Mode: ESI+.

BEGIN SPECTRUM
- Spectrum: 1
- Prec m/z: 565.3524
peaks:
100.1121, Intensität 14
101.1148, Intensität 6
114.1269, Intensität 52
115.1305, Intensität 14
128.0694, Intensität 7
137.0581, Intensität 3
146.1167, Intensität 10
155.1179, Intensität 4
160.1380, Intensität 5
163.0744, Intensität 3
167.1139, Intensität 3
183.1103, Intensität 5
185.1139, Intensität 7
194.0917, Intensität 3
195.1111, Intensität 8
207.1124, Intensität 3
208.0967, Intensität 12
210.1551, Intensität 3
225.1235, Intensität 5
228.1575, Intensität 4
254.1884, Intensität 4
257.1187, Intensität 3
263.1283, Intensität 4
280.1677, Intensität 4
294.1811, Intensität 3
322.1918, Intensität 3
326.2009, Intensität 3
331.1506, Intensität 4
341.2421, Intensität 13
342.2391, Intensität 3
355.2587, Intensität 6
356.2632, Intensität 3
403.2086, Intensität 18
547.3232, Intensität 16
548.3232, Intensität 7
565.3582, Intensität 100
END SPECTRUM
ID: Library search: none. No formula scored well. Neutral losses: NH3 to 548.3232. Fragments with one fitting formula: 114.1269 C7H16N+, 100.1121 C6H14N+. RT 175 s.

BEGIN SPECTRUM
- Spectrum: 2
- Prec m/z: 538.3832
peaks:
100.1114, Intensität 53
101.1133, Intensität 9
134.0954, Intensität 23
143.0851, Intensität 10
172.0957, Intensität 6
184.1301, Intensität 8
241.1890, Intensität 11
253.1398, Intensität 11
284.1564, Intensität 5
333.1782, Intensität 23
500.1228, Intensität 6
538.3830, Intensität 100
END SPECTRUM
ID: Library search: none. No formula scored well. Fragments with one fitting formula: 143.0851 C11H11+, 100.1114 C6H14N+. RT 233 s.

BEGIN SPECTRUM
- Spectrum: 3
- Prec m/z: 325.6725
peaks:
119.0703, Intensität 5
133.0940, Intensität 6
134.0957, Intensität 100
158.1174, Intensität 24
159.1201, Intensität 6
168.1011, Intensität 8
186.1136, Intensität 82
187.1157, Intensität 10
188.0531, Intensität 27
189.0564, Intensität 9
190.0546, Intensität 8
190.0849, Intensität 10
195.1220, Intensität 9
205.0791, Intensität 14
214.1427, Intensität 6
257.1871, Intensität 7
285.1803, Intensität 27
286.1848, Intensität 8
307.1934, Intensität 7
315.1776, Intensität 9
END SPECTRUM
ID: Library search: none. No formula scored well. Fragments with one fitting formula: 119.0703 C5H11O3+. RT 188 s.

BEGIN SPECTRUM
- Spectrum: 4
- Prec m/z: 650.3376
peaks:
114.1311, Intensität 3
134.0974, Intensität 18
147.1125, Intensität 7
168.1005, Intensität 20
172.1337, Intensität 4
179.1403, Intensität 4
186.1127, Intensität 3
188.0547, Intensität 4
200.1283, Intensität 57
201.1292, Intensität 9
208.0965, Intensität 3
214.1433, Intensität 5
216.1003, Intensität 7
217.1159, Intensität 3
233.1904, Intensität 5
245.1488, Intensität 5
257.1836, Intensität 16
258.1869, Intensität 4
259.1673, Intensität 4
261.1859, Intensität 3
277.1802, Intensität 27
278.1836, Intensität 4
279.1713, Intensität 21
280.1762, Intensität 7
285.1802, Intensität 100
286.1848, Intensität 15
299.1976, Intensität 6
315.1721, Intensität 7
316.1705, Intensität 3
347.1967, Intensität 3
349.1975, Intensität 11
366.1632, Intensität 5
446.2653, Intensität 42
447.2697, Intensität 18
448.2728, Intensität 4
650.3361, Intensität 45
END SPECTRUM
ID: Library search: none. No formula scored well. Fragments with one fitting formula: 147.1125 C6H15N2O2+, 134.0974 C9H12N+. RT 188 s.

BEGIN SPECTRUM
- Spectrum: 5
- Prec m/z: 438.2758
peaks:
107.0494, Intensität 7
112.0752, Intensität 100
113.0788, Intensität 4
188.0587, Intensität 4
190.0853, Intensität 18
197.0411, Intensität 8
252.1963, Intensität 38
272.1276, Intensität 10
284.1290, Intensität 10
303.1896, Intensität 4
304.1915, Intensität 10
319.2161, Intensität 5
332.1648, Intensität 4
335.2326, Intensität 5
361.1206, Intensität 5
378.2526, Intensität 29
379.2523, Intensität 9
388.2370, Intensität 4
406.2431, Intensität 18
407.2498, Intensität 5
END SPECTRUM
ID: Tentative composition C26H36N3O3+. RT 240 s.
Peak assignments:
  107.0494 C7H7O+
  112.0752 C6H10NO+
  190.0853 C11H12NO2+
  252.1963 C15H26NO2+ (loss of C11H10N2O)
  272.1276 C16H18NO3+ (loss of C10H18N2)
  284.1290 C17H18NO3+ (loss of C9H18N2)
  304.1915 C18H26NO3+ (loss of C8H10N2)
  319.2161 C22H27N2+ (loss of C4H9NO3)
  335.2326 C19H31N2O3+ (loss of C7H5N)
  378.2526 C24H32N3O+ (loss of C2H4O2)

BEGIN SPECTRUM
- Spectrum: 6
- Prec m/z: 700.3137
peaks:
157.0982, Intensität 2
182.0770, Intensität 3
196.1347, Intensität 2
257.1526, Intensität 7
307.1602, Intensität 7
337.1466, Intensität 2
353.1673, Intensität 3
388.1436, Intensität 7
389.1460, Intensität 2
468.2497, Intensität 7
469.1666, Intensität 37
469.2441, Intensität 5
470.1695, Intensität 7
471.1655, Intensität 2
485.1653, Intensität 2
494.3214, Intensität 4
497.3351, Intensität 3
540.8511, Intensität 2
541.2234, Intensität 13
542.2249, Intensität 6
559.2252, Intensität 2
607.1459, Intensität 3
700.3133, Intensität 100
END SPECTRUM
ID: C36H47N5NaO6S+; most likely C36H47N5O6S as [M+Na]+. No structure assigned. RT 294 s.
Peak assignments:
  182.0770 C4H12N3O5+
  700.3133 C36H47N5NaO6S+ (precursor)

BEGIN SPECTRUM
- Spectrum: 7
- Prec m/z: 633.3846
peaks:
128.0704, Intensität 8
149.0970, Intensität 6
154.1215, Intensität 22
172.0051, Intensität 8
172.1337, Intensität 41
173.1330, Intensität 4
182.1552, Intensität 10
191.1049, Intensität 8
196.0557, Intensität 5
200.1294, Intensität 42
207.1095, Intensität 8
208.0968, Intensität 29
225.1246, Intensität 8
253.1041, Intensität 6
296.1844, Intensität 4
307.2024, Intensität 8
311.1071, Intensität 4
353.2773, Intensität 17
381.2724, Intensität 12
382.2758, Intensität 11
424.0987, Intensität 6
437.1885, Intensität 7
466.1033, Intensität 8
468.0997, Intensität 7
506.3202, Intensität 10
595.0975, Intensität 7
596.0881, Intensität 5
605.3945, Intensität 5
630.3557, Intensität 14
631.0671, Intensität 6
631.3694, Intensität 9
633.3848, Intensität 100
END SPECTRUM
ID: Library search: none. No formula scored well. Fragments with one fitting formula: 173.1330 C13H17+, 172.1337 C9H18NO2+, 149.0970 C10H13O+. RT 232 s.

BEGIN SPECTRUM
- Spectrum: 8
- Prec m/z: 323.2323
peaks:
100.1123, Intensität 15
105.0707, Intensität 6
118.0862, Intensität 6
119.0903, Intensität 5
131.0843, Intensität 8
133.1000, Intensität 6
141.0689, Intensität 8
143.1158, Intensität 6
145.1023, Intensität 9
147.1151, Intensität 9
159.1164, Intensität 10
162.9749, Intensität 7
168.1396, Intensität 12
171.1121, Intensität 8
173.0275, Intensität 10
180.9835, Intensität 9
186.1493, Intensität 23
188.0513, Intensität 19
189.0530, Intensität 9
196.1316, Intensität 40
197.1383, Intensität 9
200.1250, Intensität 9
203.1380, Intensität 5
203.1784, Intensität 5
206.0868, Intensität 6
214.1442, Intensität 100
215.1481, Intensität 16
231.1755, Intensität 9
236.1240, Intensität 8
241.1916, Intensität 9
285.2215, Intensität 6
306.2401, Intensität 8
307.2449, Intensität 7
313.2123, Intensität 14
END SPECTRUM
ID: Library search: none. No formula scored well. Fragments with one fitting formula: 159.1164 C12H15+, 118.0862 C5H12NO2+, 105.0707 C8H9+, 100.1123 C6H14N+. RT 205 s.

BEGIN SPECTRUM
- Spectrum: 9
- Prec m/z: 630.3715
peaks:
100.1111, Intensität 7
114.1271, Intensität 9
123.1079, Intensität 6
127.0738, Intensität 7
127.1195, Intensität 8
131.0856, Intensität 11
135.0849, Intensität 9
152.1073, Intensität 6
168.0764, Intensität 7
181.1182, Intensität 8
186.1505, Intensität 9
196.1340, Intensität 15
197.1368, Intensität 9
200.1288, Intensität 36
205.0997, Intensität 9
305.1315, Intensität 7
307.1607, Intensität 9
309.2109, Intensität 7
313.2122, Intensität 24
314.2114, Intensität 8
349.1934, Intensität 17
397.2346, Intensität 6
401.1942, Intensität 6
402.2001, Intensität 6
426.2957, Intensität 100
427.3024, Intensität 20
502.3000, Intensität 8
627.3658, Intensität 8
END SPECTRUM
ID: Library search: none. No formula scored well. Fragments with one fitting formula: 152.1073 C9H14NO+, 131.0856 C10H11+, 114.1271 C7H16N+, 100.1111 C6H14N+. RT 193 s.

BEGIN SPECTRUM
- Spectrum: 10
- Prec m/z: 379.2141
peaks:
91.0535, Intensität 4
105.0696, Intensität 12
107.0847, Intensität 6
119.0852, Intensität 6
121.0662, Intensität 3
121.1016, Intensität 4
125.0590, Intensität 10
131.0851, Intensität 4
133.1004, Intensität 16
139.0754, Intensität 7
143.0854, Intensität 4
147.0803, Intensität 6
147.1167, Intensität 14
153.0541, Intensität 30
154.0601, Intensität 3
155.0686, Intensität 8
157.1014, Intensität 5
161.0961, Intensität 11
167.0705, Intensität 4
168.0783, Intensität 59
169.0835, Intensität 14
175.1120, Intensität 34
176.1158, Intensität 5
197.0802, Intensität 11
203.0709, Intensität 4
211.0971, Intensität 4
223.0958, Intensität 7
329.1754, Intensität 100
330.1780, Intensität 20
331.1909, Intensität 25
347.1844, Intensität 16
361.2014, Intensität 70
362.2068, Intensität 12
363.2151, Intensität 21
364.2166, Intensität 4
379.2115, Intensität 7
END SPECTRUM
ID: Tentative composition C21H31O6+. Another ion of the same compound would help confirm this. RT 181 s.
Peak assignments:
  91.0535 C7H7+
  105.0696 C8H9+
  107.0847 C8H11+
  119.0852 C9H11+
  125.0590 C7H9O2+
  133.1004 C10H13+
  139.0754 C8H11O2+
  143.0854 C11H11+
  147.0803 C10H11O+
  147.1167 C11H15+
  153.0541 C8H9O3+
  157.1014 C12H13+
  161.0961 C11H13O+
  168.0783 C9H12O3+•
  175.1120 C12H15O+
  197.0802 C10H13O4+ (loss of C11H18O2)
  203.0709 C12H11O3+ (loss of C9H20O3)
  211.0971 C11H15O4+ (loss of C10H16O2)
  223.0958 C12H15O4+ (loss of C9H16O2)
  329.1754 C20H25O4+ (loss of CH6O2)
  331.1909 C20H27O4+ (loss of CH4O2)
  347.1844 C20H27O5+ (loss of CH4O)
  361.2014 C21H29O5+ (loss of H2O)
  379.2115 C21H31O6+ (precursor)

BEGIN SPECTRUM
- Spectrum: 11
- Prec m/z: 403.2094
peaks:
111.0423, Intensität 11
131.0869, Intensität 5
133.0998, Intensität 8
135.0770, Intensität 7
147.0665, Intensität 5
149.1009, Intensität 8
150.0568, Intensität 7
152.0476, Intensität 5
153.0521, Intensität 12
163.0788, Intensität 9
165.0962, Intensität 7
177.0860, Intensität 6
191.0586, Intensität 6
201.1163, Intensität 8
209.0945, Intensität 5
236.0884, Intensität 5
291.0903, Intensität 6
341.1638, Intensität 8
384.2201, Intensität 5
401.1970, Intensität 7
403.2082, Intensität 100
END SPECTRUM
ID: Composition C21H32NaO6+; not identified further. Another ion of the same compound would help confirm this. RT 177 s.

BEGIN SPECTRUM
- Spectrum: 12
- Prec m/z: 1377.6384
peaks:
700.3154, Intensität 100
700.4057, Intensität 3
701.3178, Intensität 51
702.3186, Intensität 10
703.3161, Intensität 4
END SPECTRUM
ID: Tentative composition C72H94N10NaO12S2+. Another ion of the same compound would help confirm this. Some main peaks are unassigned, so the spectrum may be mixed. RT 268 s.

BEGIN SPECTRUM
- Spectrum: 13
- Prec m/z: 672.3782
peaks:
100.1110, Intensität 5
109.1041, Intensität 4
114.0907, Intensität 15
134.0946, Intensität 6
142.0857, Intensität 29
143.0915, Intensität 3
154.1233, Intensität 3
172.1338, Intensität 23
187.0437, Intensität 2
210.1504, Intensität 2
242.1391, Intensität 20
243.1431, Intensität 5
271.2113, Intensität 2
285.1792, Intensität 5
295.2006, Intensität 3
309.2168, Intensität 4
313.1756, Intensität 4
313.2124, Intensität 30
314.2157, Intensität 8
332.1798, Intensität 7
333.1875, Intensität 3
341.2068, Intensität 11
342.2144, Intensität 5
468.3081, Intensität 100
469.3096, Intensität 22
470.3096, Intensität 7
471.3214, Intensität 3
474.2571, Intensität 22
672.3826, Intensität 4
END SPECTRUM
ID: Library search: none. No formula scored well. Fragments with one fitting formula: 172.1338 C9H18NO2+, 100.1110 C6H14N+. RT 276 s.

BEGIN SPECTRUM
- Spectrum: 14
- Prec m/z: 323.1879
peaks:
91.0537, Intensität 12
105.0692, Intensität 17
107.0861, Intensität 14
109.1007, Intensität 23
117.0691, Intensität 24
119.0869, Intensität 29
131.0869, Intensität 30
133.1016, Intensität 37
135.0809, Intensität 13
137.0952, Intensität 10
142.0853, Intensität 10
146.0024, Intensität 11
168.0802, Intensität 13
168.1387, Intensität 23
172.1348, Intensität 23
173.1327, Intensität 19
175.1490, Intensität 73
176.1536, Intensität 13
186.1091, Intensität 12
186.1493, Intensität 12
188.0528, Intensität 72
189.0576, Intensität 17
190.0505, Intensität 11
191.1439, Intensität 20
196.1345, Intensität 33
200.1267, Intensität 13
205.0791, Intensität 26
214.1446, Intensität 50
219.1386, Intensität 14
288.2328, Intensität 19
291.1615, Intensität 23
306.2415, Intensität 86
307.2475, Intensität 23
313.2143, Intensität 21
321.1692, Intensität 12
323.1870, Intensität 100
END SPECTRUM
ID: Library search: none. No formula scored well. Neutral losses: CH4O to 291.1615, C5H8O4 to 191.1439. Fragments with one fitting formula: 173.1327 C13H17+, 168.1387 C10H18NO+, 135.0809 C9H11O+, 133.1016 C10H13+, 117.0691 C9H9+, 109.1007 C8H13+, 107.0861 C8H11+, 105.0692 C8H9+, 91.0537 C7H7+. RT 194 s.

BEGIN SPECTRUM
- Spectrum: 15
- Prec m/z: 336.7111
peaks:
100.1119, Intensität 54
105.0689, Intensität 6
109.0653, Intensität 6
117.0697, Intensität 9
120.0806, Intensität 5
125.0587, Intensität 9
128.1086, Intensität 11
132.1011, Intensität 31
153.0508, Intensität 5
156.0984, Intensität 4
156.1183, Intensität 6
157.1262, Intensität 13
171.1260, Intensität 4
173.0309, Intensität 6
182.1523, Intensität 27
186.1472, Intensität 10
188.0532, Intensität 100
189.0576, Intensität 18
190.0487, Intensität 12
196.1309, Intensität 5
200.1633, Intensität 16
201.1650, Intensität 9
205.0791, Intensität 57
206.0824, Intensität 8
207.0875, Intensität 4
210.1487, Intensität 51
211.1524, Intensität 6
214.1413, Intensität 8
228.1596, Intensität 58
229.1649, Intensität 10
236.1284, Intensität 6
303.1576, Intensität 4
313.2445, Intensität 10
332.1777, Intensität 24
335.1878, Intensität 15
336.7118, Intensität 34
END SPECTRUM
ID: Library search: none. No formula scored well. Fragments with one fitting formula: 120.0806 C8H10N+, 117.0697 C9H9+, 109.0653 C7H9O+, 100.1119 C6H14N+. RT 213 s.

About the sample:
Source: Cyanobacteria
MS platform: maXis
Project: Cyanobacteria Plate 32 33 34
